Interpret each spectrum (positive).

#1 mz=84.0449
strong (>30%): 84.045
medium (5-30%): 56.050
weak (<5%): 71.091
The ion is C4H6NO+. This scan alone may not settle the call. (p = 0.98). RT = 437 s.
Annotated peaks: 56.050 C3H6N+ loss of CO; 84.045 precursor

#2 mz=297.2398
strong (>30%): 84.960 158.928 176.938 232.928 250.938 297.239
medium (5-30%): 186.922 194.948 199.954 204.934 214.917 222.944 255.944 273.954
Likely inorganic or metal-containing ion. (p = 0.80). RT = 431 s

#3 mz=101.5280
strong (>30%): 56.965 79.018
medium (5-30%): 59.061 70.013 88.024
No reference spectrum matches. No confident formula. RT = 432 s

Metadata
Mass spectrometer: Q Exactive Plus
Preparation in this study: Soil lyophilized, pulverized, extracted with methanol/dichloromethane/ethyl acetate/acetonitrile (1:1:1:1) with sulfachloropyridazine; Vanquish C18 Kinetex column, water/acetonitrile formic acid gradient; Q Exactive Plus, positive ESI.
Run details: method: C18 reverse phase, positive mode, Q Exactive Plus; material: backyard soil; setting: city: Blue Springs; extract: methanol/dichloromethane/ethyl acetate/acetonitrile 1:1:1:1; state: MO
Dataset: Universtiy of Oklahoma USA soils 2019
